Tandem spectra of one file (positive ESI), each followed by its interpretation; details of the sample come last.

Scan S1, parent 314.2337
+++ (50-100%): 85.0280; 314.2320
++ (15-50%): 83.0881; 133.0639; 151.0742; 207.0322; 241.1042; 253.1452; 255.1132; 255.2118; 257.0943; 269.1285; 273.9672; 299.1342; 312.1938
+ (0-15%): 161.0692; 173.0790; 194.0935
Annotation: Best ion formula, uncertain: C17H32NO4+. A better scan would help confirm this. Much of the strong signal is not assigned to this ion. It comes off at 4.8 min.

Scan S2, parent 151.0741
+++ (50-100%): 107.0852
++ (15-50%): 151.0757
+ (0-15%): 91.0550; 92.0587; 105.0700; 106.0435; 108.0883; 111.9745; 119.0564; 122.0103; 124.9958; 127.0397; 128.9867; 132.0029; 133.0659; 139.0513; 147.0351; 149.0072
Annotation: Neutral losses: CO2 to 107.0852. Fragments with one fitting formula: 107.0852 C8H11+, 105.0700 C8H9+. It comes off at 4.8 min.

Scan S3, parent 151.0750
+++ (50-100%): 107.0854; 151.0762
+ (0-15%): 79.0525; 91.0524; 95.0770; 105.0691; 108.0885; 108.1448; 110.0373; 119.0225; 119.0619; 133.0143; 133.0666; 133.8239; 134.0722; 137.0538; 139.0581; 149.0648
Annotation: The ion is C9H11O2+. A better scan would help confirm this. Estimated probability 0.98. It comes off at 4.8 min.
Assigned peaks: 107.0854 C8H11+ (loss of CO2); 151.0762 C9H11O2+ (precursor)

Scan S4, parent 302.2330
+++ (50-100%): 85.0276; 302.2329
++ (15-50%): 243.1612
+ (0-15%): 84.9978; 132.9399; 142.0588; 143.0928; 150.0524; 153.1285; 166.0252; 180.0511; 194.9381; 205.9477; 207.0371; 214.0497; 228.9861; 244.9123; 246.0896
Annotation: The ion is C16H32NO4+. A better scan would help confirm this. Estimated probability 0.97. It comes off at 4.8 min.
Assigned peaks: 85.0276 C4H5O2+; 302.2329 C16H32NO4+ (precursor)

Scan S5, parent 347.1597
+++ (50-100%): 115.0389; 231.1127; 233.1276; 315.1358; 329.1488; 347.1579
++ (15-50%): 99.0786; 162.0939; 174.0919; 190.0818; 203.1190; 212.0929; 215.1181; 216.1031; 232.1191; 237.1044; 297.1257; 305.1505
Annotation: Likely formula C18H22N2O5 ([M+H]+, ion C18H23N2O5+). It comes off at 4.8 min.

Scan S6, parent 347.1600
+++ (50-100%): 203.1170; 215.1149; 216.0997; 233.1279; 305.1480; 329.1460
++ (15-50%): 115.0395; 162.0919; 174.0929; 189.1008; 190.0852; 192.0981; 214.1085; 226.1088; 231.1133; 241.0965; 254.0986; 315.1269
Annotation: Neutral losses: C2H2O to 305.1480. It comes off at 4.8 min.

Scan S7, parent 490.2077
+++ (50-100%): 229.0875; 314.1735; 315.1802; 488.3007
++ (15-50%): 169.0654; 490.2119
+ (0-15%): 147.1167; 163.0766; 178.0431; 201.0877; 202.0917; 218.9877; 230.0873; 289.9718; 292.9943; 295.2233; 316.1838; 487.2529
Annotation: Best ion formula, uncertain: C25H32NO9+. A better scan would help confirm this. Estimated probability 0.78. It comes off at 4.8 min.
Assigned peaks: 147.1167 C11H15+; 229.0875 C17H11N+•; 230.0873 C6H16NO8+; 314.1735 C19H24NO3+; 315.1802 C16H27O6+

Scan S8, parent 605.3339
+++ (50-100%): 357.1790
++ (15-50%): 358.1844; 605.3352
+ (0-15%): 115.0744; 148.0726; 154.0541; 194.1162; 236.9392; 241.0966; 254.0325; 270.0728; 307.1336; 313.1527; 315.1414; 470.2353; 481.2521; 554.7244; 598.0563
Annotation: Likely formula C34H44N4O6 ([M+H]+, ion C34H45N4O6+). Class: Tetrapyrroles and derivatives. A better scan would help confirm this. Estimated probability 0.72. It comes off at 4.8 min.
Structure candidates for C34H44N4O6 [M+H]+, most likely first: C=CC1=C(C)C(Cc2[nH]c(CC3N=C(CC4NC(=O)C(C)C4=CC)C(C)=C3CCC(=O)O)c(CCC(=O)OC)c2C)NC1=O, p=0.10; not listed, p=0.90
Assigned peaks: 115.0744 C6H11O2+; 194.1162 C11H16NO2+; 241.0966 C14H13N2O2+; 313.1527 C18H21N2O3+; 357.1790 C20H25N2O4+; 605.3352 C34H45N4O6+ (precursor)

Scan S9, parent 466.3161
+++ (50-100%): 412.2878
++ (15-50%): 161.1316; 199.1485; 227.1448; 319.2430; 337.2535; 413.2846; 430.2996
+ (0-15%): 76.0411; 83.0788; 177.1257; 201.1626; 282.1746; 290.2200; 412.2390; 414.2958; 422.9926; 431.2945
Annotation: The ion is C26H44NO6+. It comes off at 4.9 min.

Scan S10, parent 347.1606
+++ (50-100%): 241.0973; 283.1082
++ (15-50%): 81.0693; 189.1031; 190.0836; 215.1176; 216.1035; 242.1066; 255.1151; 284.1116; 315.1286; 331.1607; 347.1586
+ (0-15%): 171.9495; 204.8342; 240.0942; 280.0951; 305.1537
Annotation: Best ion formula, uncertain: C18H23N2O5+. A better scan would help confirm this. It comes off at 4.9 min.

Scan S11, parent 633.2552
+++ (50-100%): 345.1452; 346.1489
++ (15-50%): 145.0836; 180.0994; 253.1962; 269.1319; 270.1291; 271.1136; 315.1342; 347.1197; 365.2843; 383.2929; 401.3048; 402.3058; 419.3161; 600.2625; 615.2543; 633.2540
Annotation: No annotation. It comes off at 4.9 min.

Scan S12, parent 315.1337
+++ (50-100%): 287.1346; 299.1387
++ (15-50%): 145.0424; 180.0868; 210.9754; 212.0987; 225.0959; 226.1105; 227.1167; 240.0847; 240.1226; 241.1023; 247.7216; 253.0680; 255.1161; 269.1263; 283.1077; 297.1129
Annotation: Likely formula C17H18N2O4 ([M+H]+, ion C17H19N2O4+). Much of the strong signal is not assigned to this ion. It comes off at 4.9 min.

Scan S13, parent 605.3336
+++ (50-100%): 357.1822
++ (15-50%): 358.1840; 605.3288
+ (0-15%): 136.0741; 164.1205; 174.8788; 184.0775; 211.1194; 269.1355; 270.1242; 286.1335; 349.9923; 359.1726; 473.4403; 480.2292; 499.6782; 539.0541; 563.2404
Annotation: Likely formula C34H44N4O6 ([M+H]+, ion C34H45N4O6+). Class: Tetrapyrroles and derivatives. A better scan would help confirm this. Estimated probability 0.72. It comes off at 4.9 min.
Structure candidates for C34H44N4O6 [M+H]+, most likely first: C=CC1=C(C)C(Cc2[nH]c(CC3N=C(CC4NC(=O)C(C)C4=CC)C(C)=C3CCC(=O)O)c(CCC(=O)OC)c2C)NC1=O, p=0.10; not listed, p=0.90
Assigned peaks: 211.1194 C11H17NO3+•; 286.1335 C19H16N3+; 357.1822 C23H23N3O+•; 605.3288 C34H45N4O6+ (precursor)

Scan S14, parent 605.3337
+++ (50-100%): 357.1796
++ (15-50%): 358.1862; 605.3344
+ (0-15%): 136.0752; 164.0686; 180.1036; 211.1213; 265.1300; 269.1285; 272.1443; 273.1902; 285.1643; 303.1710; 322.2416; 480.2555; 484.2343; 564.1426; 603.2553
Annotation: Likely formula C34H44N4O6 ([M+H]+, ion C34H45N4O6+). Class: Tetrapyrroles and derivatives. Estimated probability 0.72. It comes off at 4.9 min.
Structure candidates for C34H44N4O6 [M+H]+, most likely first: C=CC1=C(C)C(Cc2[nH]c(CC3N=C(CC4NC(=O)C(C)C4=CC)C(C)=C3CCC(=O)O)c(CCC(=O)OC)c2C)NC1=O, p=0.14; not listed, p=0.86
Assigned peaks: 136.0752 C8H10NO+; 357.1796 C20H25N2O4+; 358.1862 C20H26N2O4+•; 605.3344 C34H45N4O6+ (precursor)

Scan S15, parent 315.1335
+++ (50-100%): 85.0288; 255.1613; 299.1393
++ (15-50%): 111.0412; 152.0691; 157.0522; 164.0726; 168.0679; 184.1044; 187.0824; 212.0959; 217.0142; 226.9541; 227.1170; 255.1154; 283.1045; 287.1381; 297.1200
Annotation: The ion is C17H19N2O4+. It comes off at 4.9 min.

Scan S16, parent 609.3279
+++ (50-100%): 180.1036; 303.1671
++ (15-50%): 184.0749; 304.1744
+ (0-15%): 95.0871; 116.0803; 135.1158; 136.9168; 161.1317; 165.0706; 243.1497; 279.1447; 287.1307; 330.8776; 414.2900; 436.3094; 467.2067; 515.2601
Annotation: Likely formula C33H44N4O7 ([M+H]+, ion C33H45N4O7+). A better scan would help confirm this. Estimated probability 0.80. It comes off at 5.0 min.
Structure candidates for C33H44N4O7 [M+H]+, most likely first: CCC1=C(C)C(Cc2[nH]c(Cc3[nH]c(CC4NC(=O)C(C)=C4CCO)c(C)c3CCC(=O)O)c(CCC(=O)O)c2C)NC1=O, p=0.22; CC=C1C(=O)NC(Cc2[nH]c(Cc3[nH]c(=CC4NC(=O)C(C)C4CC)c(=CO)c3CCC(=O)O)c(CCC(=O)O)c2C)C1C, p=0.03; CCC1C(=O)NC(Cc2[nH]c(Cc3[nH]c(C=C4NC(=O)C(C)C4CC)c(C)c3CCC(=O)O)c(CCC(=O)O)c2C)C1=CO, p=0.03; not listed, p=0.72
Assigned peaks: 135.1158 C10H15+; 161.1317 C12H17+; 184.0749 C12H10NO+; 279.1447 C13H19N4O3+; 287.1307 C20H17NO+•; 304.1744 C14H26NO6+; 414.2900 C28H36N3+; 467.2067 C27H31O7+

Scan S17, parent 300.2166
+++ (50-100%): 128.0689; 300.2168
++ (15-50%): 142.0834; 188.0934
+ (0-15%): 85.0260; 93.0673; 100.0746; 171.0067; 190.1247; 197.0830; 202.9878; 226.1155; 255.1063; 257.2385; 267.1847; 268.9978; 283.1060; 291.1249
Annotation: Best ion formula, uncertain: C16H30NO4+. Much of the strong signal is not assigned to this ion. It comes off at 5.0 min.

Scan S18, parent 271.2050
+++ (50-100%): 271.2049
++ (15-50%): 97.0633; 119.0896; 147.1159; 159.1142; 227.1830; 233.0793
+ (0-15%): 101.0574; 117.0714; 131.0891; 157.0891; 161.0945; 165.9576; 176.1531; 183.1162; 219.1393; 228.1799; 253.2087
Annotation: The ion is C19H27O+. A better scan would help confirm this. Much of the strong signal is not assigned to this ion. It comes off at 5.0 min.

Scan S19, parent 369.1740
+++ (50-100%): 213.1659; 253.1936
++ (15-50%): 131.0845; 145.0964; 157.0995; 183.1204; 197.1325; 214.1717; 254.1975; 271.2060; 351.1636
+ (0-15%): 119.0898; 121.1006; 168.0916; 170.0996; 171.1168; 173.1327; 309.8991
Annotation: The ion is C19H29O5S+. It comes off at 5.0 min.

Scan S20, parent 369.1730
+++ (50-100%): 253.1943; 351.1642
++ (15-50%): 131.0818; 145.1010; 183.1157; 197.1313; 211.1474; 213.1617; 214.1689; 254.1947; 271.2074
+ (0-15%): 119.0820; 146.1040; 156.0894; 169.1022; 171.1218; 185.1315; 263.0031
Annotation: The ion is C19H29O5S+. A better scan would help confirm this. It comes off at 5.0 min.

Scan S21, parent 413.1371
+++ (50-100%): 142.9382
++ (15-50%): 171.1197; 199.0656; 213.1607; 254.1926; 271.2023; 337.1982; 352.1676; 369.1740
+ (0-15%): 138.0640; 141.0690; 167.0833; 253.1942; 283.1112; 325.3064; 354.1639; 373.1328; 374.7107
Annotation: Fragments with one fitting formula: 141.0690 C11H9+. It comes off at 5.0 min.

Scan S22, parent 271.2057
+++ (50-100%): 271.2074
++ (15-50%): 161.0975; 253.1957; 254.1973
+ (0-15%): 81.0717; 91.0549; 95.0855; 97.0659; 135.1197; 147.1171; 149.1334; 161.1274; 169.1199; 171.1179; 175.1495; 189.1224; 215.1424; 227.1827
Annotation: Neutral losses: H2O to 253.1957, C4H8 to 215.1424. Fragments with one fitting formula: 95.0855 C7H11+. It comes off at 5.0 min.

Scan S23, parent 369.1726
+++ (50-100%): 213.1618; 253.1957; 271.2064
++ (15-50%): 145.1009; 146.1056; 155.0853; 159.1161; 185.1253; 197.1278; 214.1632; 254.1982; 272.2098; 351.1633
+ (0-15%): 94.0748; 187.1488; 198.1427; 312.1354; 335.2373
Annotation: The ion is C19H29O5S+. Much of the strong signal is not assigned to this ion. It comes off at 5.0 min.

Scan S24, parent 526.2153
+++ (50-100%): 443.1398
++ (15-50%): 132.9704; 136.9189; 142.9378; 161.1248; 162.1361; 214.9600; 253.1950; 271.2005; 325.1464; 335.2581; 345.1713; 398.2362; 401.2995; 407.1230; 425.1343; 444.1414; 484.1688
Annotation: Neutral losses: C3H6 to 484.1688. It comes off at 5.0 min.

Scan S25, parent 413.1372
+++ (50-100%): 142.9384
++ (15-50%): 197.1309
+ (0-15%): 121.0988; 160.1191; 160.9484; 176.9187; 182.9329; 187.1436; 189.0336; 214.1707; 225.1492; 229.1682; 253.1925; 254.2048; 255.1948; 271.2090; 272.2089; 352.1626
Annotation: No confident match or formula. It comes off at 5.0 min.

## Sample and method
Organism or sample type: Homo sapiens
Mass spectrometer: maXis 4G
Preparation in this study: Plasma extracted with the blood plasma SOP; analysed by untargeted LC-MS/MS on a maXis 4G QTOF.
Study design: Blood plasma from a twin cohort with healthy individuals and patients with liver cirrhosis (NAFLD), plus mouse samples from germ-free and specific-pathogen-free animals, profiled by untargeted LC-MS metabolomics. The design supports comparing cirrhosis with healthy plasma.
Material: blood plasma
Clinical group: healthy
Dataset: Nobel twin study blood plasma
